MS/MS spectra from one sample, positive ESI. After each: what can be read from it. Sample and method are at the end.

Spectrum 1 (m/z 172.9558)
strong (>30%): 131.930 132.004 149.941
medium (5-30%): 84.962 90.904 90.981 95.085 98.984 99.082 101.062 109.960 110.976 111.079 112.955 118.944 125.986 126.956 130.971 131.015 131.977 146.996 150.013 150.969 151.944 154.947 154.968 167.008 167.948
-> Reads as inorganic or metal-containing ion. Retention 14.2 min.

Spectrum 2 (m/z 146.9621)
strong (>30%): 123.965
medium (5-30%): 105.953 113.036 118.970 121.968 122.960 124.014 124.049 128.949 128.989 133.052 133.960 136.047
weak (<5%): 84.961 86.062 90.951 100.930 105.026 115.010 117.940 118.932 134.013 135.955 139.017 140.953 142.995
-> Reads as inorganic or metal-containing ion. Retention 13.8 min.

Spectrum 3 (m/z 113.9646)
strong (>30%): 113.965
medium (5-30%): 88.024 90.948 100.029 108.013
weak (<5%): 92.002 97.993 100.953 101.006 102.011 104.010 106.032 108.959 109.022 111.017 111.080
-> Reads as inorganic or metal-containing ion. This scan alone may not settle the call. Retention 13.8 min.

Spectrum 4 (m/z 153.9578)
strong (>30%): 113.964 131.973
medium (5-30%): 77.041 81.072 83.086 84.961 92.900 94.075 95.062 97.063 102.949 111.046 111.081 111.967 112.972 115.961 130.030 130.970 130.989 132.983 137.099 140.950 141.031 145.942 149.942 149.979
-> Not annotated. Retention 14.0 min.

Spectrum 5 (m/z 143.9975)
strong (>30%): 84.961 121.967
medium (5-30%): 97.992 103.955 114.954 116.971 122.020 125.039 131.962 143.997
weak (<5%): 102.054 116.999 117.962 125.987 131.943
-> Reads as inorganic or metal-containing ion. Retention 13.6 min.

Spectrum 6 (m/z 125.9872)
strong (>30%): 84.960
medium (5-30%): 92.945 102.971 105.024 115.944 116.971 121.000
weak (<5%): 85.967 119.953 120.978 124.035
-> Reads as inorganic or metal-containing ion. Retention 14.0 min.

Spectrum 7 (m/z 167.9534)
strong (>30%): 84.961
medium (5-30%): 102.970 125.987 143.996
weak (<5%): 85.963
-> Reads as inorganic or metal-containing ion. Retention 13.9 min.

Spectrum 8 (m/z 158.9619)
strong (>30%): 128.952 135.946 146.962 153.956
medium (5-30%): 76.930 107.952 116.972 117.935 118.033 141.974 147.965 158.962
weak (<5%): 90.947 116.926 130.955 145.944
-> Reads as inorganic or metal-containing ion. Retention 13.6 min.

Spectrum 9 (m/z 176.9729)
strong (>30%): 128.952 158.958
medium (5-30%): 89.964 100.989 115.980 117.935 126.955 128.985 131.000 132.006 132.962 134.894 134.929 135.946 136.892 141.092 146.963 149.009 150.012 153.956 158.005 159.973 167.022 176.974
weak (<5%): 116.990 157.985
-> Reads as inorganic or metal-containing ion. Retention 14.1 min.

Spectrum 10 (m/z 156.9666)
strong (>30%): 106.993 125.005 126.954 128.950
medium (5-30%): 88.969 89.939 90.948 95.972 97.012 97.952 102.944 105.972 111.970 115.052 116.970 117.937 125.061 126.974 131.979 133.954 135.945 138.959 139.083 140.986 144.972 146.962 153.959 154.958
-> Reads as inorganic or metal-containing ion. Retention 14.1 min.

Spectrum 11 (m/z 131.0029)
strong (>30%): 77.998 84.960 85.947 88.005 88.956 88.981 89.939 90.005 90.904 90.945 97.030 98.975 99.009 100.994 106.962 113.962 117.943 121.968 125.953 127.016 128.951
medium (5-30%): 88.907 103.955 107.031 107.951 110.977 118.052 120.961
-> Reads as inorganic or metal-containing ion. Retention 13.7 min.

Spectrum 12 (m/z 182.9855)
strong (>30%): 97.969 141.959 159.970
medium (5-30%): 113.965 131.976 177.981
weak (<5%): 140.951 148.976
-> Reads as inorganic or metal-containing ion. Retention 13.9 min.

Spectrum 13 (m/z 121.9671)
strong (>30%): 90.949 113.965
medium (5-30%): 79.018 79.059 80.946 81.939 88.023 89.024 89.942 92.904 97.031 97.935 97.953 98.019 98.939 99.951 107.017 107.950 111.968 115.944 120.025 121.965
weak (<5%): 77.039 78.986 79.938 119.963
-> Reads as inorganic or metal-containing ion. Retention 13.9 min.

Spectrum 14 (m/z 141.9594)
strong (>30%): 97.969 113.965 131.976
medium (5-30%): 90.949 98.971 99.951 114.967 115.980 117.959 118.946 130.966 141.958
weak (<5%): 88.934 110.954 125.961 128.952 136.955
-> Reads as inorganic or metal-containing ion. Retention 14.0 min.

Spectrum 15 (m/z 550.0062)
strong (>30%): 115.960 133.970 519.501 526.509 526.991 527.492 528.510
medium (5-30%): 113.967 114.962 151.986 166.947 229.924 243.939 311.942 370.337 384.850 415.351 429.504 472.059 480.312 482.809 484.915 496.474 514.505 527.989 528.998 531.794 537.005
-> Reads as inorganic or metal-containing ion. Retention 13.8 min.

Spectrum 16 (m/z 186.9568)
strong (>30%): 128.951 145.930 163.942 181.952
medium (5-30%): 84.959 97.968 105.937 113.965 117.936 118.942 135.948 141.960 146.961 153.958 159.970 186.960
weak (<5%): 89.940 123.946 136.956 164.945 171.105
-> Reads as inorganic or metal-containing ion. Retention 14.1 min.

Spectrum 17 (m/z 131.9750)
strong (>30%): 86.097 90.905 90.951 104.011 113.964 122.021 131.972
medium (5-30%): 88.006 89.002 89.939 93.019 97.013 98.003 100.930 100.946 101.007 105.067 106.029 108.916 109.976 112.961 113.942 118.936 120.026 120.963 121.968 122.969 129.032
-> Mass differences fit H2O to 113.964. Retention 14.1 min.

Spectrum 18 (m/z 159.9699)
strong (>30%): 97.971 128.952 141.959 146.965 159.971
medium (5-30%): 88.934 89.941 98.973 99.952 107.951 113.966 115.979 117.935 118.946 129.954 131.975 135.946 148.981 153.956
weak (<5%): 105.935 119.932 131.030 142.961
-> Reads as inorganic or metal-containing ion. Retention 14.2 min.

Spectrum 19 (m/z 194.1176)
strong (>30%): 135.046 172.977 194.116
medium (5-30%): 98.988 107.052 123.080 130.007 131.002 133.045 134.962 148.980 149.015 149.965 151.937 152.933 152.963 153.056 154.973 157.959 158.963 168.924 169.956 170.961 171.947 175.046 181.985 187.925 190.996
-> Mass differences fit C3H9N to 135.046. Retention 13.7 min.

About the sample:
Source: Mus musculus
MS platform: maXis 4G
Preparation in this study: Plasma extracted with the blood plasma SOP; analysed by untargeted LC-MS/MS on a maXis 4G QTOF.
Sample: group: germ-free mouse
Project: Nobel twin study blood plasma
Keywords: blood, serum, twins, NAFLD, Cirrhosis
